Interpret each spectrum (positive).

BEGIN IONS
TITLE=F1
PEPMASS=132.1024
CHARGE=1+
72.0811 121 C4H10N+ loss of C2H4O2
86.0966 999 C5H12N+ loss of CH2O2
87.0999 59
88.0045 138
88.0233 75
88.0759 75 C4H10NO+ loss of C2H4O
89.0021 61
97.0097 70
98.0074 32
105.0701 37
114.0918 37
115.1233 40
115.9643 41
122.0194 52
132.1025 54 precursor
END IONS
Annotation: Tentatively Leucine, CC(C)CC(N)C(=O)O or a related isomer (C6H13NO2, [M+H]+). Estimated probability 0.67. Retention 4.7 min.
Candidates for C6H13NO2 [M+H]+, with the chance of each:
  Leucine, CC(C)CC(N)C(=O)O, p=67%
  Isoleucine, CCC(C)C(N)C(=O)O, p=5%
  none of these, p=28%

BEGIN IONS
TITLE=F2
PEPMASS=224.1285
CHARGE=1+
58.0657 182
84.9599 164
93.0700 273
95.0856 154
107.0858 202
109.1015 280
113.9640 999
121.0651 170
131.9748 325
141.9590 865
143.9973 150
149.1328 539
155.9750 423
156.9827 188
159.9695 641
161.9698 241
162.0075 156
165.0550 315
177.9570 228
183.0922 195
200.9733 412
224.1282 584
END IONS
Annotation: Tentative composition C12H18NO3+. The call may need more than this one scan. Some main peaks are unassigned, so the spectrum may be mixed. Retention 4.7 min.

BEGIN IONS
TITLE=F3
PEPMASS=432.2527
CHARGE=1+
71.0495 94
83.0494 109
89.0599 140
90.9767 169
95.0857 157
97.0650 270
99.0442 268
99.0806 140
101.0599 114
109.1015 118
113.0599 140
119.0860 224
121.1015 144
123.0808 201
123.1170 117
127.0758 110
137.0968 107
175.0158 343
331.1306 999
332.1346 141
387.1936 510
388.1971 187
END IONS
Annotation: Small ions: 137.0968 C9H13O+, 127.0758 C7H11O2+, 123.1170 C9H15+, 123.0808 C8H11O+, 121.1015 C9H13+, 119.0860 C9H11+, 113.0599 C6H9O2+, 109.1015 C8H13+, 101.0599 C5H9O2+, 99.0806 C6H11O+, 99.0442 C5H7O2+, 97.0650 C6H9O+, 95.0857 C7H11+, 89.0599 C4H9O2+, 83.0494 C5H7O+, 71.0495 C4H7O+. Retention 4.7 min.

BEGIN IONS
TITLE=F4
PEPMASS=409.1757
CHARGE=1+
80.9481 224
84.0810 90 C5H10N+
85.9278 52
89.0597 69
90.9769 235
91.8887 107
95.0857 87 C7H11+
97.0651 108 C6H9O+
109.1016 54 C8H13+
111.0807 60 C7H11O+
121.0118 52
121.1017 62 C9H13+
123.0418 82 C5H8NaO2+
123.0808 224 C8H11O+
123.1646 57
128.9905 50
137.0967 55 C9H13O+
167.1305 52
195.1236 192 C8H19O5+
204.9579 60
216.9234 108
409.1758 999 precursor
END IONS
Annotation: Tentative composition C21H26N2NaO5+. Another ion of the same compound would help confirm this. Estimated probability 0.59. Retention 4.7 min.

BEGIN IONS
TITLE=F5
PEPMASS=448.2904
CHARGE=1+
55.0548 138 C4H7+
57.0341 135 C3H5O+
69.0703 105 C5H9+
74.0968 999
79.0545 118 C6H7+
81.0701 77 C6H9+
83.0859 89 C6H11+
91.8895 92
93.0702 129 C7H9+
95.0491 78 C6H7O+
95.0855 105 C7H11+
97.0650 252 C6H9O+
99.0443 389 C5H7O2+
107.0857 115 C8H11+
109.1013 99 C8H13+
113.0601 106 C6H9O2+
115.0757 131 C6H11O2+
123.0807 203 C8H11O+
157.0864 75 C8H13O3+
185.8851 71
223.9547 73
409.1750 319
END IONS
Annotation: Tentative composition C22H42NO8+. Estimated probability 0.59. Retention 4.7 min.

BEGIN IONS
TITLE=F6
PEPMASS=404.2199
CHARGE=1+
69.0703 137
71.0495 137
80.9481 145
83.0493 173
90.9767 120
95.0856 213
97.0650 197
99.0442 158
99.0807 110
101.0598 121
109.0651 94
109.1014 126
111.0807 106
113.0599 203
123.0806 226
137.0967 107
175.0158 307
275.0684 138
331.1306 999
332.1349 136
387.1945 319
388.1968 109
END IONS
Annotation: Neutral losses: NH3 to 387.1945. Small ions: 137.0967 C9H13O+, 123.0806 C8H11O+, 113.0599 C6H9O2+, 111.0807 C7H11O+, 109.1014 C8H13+, 109.0651 C7H9O+, 101.0598 C5H9O2+, 99.0807 C6H11O+, 99.0442 C5H7O2+, 97.0650 C6H9O+, 95.0856 C7H11+, 83.0493 C5H7O+, 71.0495 C4H7O+, 69.0703 C5H9+. Formula candidates: C19H35NO6P+, score 0.10. Retention 4.7 min.

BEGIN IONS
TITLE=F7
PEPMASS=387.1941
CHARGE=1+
57.0705 132 C4H9+
71.0495 140 C4H7O+
83.0493 221 C5H7O+
83.0857 76 C6H11+
86.0603 85 C4H8NO+
86.0966 187 C5H12N+
89.0599 129
97.0649 115 C6H9O+
99.0442 111 C5H7O2+
101.0600 122 C5H9O2+
107.0858 75 C8H11+
109.1014 145 C8H13+
121.1013 105 C9H13+
123.0808 170 C8H11O+
132.0662 244 C5H10NO3+
175.0159 911
176.0195 72
231.0781 88
275.0686 210
331.1307 999 C17H19N2O5+ loss of C4H8
332.1346 232
387.1938 190 precursor
END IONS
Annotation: Tentative composition C21H27N2O5+. Estimated probability 0.74. Retention 4.7 min.

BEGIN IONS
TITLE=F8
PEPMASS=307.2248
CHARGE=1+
56.9149 35
68.0731 36
81.0703 41 C6H9+
84.8970 41
90.9768 243
90.9792 39
91.8887 56
95.0857 69 C7H11+
97.0650 73 C6H9O+
107.0858 54 C8H11+
109.1018 44 C8H13+
121.1014 39 C9H13+
123.0806 90 C8H11O+
130.8666 47
148.8686 59
161.1325 42 C12H17+
193.8764 56
233.9948 45
247.1341 44
249.1830 733 C14H26NaO2+ loss of C3H6O
250.1863 88
307.2249 999 precursor
END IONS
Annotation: Tentative composition C17H32NaO3+. Estimated probability 0.57. Retention 4.7 min.

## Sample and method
Organism or sample type: Mus musculus
Acquired on: Q Exactive
Treatment: mono-colonized with Bacteroides salanitronis
Material: feces
Project: Mono-Colonized GF Reporter Mice
Accession: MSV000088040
